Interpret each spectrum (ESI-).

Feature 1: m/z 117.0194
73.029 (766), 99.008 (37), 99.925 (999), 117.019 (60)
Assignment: Tentatively Succinic acid, O=C(O)CCC(=O)O (C4H6O4, [M-H]-). The spectrum may be mixed. It comes off at 110 s. Collision energy 35.

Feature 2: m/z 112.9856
44.998 (102), 68.995 (999, CF3- (CO2 lost))
Assignment: Tentatively Trifluoroacetic acid, O=C(O)C(F)(F)F (C2HF3O2, [M-H]-). (p = 0.63). It comes off at 111 s. Collision energy 35.
Possible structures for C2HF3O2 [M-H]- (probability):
Trifluoroacetic acid, O=C(O)C(F)(F)F 63%
none of these 37%

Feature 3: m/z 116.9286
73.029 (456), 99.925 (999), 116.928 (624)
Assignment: Likely inorganic or metal-containing ion. A better scan would help confirm this. (p = 0.78). It comes off at 111 s. Collision energy 35.

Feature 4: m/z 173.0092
84.957 (48), 85.029 (999, C4H5O2- (C2O4 lost)), 98.936 (31), 100.952 (40), 111.008 (46, C5H3O3- (CH2O3 lost)), 116.947 (113), 129.019 (52, C5H5O4- (CO2 lost))
Assignment: Likely Aconitic acid, O=C(O)C=C(CC(=O)O)C(=O)O (C6H6O6, [M-H]-). (p = 0.79). It comes off at 112 s. Collision energy 35.
Possible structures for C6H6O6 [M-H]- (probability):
Aconitic acid, O=C(O)C=C(CC(=O)O)C(=O)O 79%
3,4-dihydroxyhexa-2,4-dienedioic acid, O=C(O)C=C(O)C(O)=CC(=O)O 6%
none of these 15%

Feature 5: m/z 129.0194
40.947 (40), 44.998 (457, CHO2- (C4H4O2 lost)), 58.993 (56), 79.868 (46), 85.029 (999, C4H5O2- (CO2 lost)), 116.947 (56)
Assignment: Tentatively Itaconic acid, C=C(CC(=O)O)C(=O)O (C5H6O4, [M-H]-). (p = 0.53). It comes off at 112 s. Collision energy 35.
Possible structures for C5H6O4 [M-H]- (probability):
Itaconic acid, C=C(CC(=O)O)C(=O)O 53%
Citraconic acid, CC(=CC(=O)O)C(=O)O 5%
none of these 42%

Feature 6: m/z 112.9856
44.998 (263), 68.995 (999, CF3- (CO2 lost))
Assignment: Likely Trifluoroacetic acid, O=C(O)C(F)(F)F (C2HF3O2, [M-H]-). Likely class: Carboxylic acids and derivatives. (p = 0.81). It comes off at 114 s. Collision energy 35.
Possible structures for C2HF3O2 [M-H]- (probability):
Trifluoroacetic acid, O=C(O)C(F)(F)F 81%
none of these 19%

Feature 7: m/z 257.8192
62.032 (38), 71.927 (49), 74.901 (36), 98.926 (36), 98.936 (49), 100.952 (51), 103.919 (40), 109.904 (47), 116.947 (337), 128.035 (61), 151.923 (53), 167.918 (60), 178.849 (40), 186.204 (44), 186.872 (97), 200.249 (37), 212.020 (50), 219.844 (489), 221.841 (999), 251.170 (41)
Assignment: Likely inorganic or metal-containing ion. (p = 0.80). It comes off at 114 s. Collision energy 35.

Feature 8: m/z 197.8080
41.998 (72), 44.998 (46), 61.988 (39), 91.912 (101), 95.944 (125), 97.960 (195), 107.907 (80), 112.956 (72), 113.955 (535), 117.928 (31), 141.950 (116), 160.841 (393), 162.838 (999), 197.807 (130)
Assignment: Likely inorganic or metal-containing ion. (p = 0.80). It comes off at 115 s. Collision energy 35.

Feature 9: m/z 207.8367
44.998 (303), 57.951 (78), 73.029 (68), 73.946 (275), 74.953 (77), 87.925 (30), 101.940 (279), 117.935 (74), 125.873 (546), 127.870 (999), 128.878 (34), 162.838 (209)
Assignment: Likely inorganic or metal-containing ion. (p = 0.80). It comes off at 116 s. Collision energy 35.

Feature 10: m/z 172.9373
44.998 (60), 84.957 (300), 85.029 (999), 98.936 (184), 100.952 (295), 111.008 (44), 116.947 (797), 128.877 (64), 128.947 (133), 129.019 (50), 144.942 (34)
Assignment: Likely inorganic or metal-containing ion. A better scan would help confirm this. (p = 0.78) The spectrum may be mixed. It comes off at 117 s. Collision energy 35.

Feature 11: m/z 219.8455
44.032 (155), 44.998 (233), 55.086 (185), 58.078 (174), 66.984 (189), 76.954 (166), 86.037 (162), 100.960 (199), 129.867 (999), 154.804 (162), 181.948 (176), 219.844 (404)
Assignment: Likely inorganic or metal-containing ion. A better scan would help confirm this. (p = 0.78). It comes off at 119 s. Collision energy 35.

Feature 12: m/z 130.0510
61.988 (33), 88.040 (999, C3H6NO2- (C2H2O lost)), 130.050 (32, C5H8NO3- precursor)
Assignment: Tentatively N-acetylalanine, CC(=O)NC(C)C(=O)O or a related isomer (C5H9NO3, [M-H]-). (p = 0.68). It comes off at 120 s. Collision energy 35.
Possible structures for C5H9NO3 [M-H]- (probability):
N-acetylalanine, CC(=O)NC(C)C(=O)O 40%
none of these 60%

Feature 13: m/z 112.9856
44.998 (363), 68.995 (999, CF3- (CO2 lost))
Assignment: Likely Trifluoroacetic acid, O=C(O)C(F)(F)F (C2HF3O2, [M-H]-). (p = 0.81). It comes off at 121 s. Collision energy 35.
Possible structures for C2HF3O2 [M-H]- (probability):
Trifluoroacetic acid, O=C(O)C(F)(F)F 81%
none of these 19%

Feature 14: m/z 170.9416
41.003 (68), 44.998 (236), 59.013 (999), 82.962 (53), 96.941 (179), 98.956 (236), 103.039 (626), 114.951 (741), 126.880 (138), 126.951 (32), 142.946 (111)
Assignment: Likely inorganic or metal-containing ion. (p = 0.80). It comes off at 121 s. Collision energy 35.

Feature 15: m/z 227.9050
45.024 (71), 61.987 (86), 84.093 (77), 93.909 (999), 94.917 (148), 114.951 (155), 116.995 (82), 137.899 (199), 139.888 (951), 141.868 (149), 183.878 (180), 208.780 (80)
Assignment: Likely inorganic or metal-containing ion. (p = 0.80). It comes off at 122 s. Collision energy 35.

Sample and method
Source: Homo sapiens
Mass spectrometer: Thermo Orbitrap Fusion Lumos Tribrid
Run details: time: day 28 after CAR T infusion; material: bone marrow serum; treatment: CD19 CAR T cell therapy; clinical group: leukemia, short-term responder to CD19 CAR T therapy; method: reversed-phase negative; sample source: Bone marrow serum
Study: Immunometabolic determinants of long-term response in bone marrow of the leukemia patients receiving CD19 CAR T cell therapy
